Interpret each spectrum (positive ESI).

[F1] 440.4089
81.0650 = 123
100.1033 = 96
102.0886 = 119
114.0940 = 89
123.1118 = 67
129.1123 = 95
140.0649 = 102
158.9072 = 72
171.1480 = 75
191.7868 = 86
211.0338 = 107
239.2314 = 89
245.9907 = 91
269.1052 = 72
283.2597 = 442 <C18H35O2+>
284.2655 = 112
286.2729 = 100 <C17H36NO2+>
295.1942 = 70
300.2865 = 149 <C18H38NO2+>
326.3140 = 86
340.3185 = 1000 <C21H42NO2+>
341.3205 = 275
343.1008 = 91
344.6786 = 82
350.6649 = 67
367.3386 = 72
385.3590 = 68
440.4104 = 211 <precursor>
Assignment: Ion formula probably C27H54NO3+. Estimated probability 0.61. Retention time: 457 s.

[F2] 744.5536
95.0801 = 60
97.0950 = 66
123.1140 = 57
133.0819 = 51
149.0461 = 53
184.0721 = 1000
185.0822 = 55
195.0048 = 55 <C5H8O6P+>
239.2376 = 69 <C16H31O+>
267.2626 = 112
306.2738 = 57
337.2669 = 71
337.3148 = 66
340.3007 = 55 <C24H38N+>
427.2144 = 73
444.2899 = 61
486.3555 = 52 <C23H53NO7P+>
589.3235 = 58
599.7303 = 51
601.5165 = 214 <C39H69O4+>
602.5296 = 90
602.6500 = 84
603.5328 = 330 <C39H71O4+>
604.5435 = 211 <C35H75NO4P+>
605.5504 = 317 <C39H73O4+>
606.5555 = 89
683.4960 = 59 <C39H72O7P+ loss of C2H7NO>
740.5403 = 50
Assignment: Ion formula probably C41H79NO8P+. Class: Glycerophospholipids. Estimated probability 0.88. Retention time: 459 s.

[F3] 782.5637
78.9154 = 41
112.1067 = 41
145.0972 = 42
146.9796 = 205
163.1502 = 51
184.0714 = 1000
185.0758 = 155
309.3045 = 41
331.1293 = 46
338.9232 = 54
340.3190 = 42 <C21H42NO2+>
521.3022 = 47
525.2198 = 141
525.2722 = 60
575.5000 = 41
577.5003 = 49
597.4980 = 48
599.5176 = 79
666.4771 = 41 <C36H70NNaO6P+>
666.5435 = 48
720.6113 = 41
721.4739 = 74
723.3863 = 94
723.4390 = 41
724.3832 = 88
729.1481 = 44
780.5580 = 51
782.5690 = 78 <precursor>
Assignment: Ion formula probably C42H82NNaO8P+. Class: Glycerophospholipids. Estimated probability 0.69. Retention time: 461 s.

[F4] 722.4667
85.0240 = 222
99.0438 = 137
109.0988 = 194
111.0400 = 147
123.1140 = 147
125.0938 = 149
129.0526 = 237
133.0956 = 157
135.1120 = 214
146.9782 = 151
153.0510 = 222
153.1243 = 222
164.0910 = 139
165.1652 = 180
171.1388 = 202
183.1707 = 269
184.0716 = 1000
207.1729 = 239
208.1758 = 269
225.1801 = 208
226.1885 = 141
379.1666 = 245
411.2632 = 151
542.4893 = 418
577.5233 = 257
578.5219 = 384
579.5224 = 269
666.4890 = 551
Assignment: Low-mass fragments fit 171.1388 C10H19O2+, 133.0956 C5H13N2O2+. Retention time: 469 s.

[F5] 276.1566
81.0668 = 127
105.0785 = 79
129.0672 = 81
133.0488 = 89
146.0553 = 216
147.0385 = 81
147.0664 = 337
149.0204 = 93
149.0534 = 95
159.0977 = 92
170.0860 = 103
172.1142 = 116
174.0522 = 81
175.0607 = 1000
176.0688 = 113 <C10H10NO2+>
187.0618 = 87
188.0686 = 176 <C11H10NO2+ loss of C5H12O>
189.0723 = 97
190.0770 = 84
192.0871 = 111
202.0846 = 97 <C12H12NO2+ loss of C4H10O>
203.0818 = 85
205.0913 = 84
206.0930 = 89
216.1033 = 76
217.1420 = 79
230.1111 = 82
233.1335 = 118
Assignment: Likely formula C16H21NO3 ([M+H]+, ion C16H22NO3+). This scan alone may not settle the call. Estimated probability 0.80. Retention time: 499 s.

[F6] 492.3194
94.0612 = 82
115.0644 = 85
122.0641 = 72
123.9736 = 62
145.1020 = 61 <C11H13+>
151.0747 = 74
162.0450 = 69
162.9878 = 65
184.0721 = 86
206.1844 = 91
209.0775 = 68
251.0425 = 618
251.0760 = 155
252.0452 = 151
283.1669 = 61
290.1304 = 65
307.1059 = 1000 <C16H20O4P+>
308.1135 = 134
309.1368 = 64
342.8984 = 74
362.7051 = 96
363.1717 = 607 <C20H28O4P+>
364.1709 = 120
398.3369 = 72
404.2066 = 62
419.2327 = 165 <C24H36O4P+ loss of C4H11N>
449.8382 = 62
475.2850 = 64
Assignment: Ion formula probably C28H47NO4P+. Another ion of the same compound would help confirm this. Estimated probability 0.54. Retention time: 499 s.

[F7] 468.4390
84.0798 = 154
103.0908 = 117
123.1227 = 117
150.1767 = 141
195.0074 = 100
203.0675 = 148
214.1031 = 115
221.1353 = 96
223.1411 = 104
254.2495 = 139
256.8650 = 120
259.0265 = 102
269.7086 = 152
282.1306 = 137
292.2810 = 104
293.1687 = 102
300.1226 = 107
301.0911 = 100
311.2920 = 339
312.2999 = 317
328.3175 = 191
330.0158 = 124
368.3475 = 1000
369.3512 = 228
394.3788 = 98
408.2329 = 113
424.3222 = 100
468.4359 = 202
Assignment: Ion formula probably C29H58NO3+. This scan alone may not settle the call. Some main peaks are unassigned, so the spectrum may be mixed. Retention time: 500 s.

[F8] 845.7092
58.9562 = 69
87.0386 = 58
105.0624 = 70
121.1041 = 62
124.9931 = 73
133.0522 = 63
183.1000 = 67 <C10H15O3+>
184.0714 = 1000
185.0785 = 107
236.1485 = 70
236.1882 = 62
250.1774 = 60 <C15H24NO2+>
283.2441 = 57
292.3156 = 61
324.3424 = 62
339.3300 = 57
347.1823 = 64
573.4968 = 68 <C34H70O4P+>
591.3384 = 57
661.6083 = 156
701.6345 = 120
723.4969 = 77
724.4967 = 86
756.5861 = 62
782.5727 = 113
783.5680 = 77
786.6038 = 60
827.7039 = 66 <C48H96N2O6P+ loss of H2O>
Assignment: Likely the lipid PC O-40:2 (C48H94NO7P, [M+NH4]+). Estimated probability 0.75. Retention time: 530 s.

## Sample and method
Study organism: Homo sapiens
MS platform: maXis
Preparation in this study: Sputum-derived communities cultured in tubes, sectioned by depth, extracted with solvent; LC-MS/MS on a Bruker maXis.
Material: sputum culture section
Data set: 3D WinCF Tubes
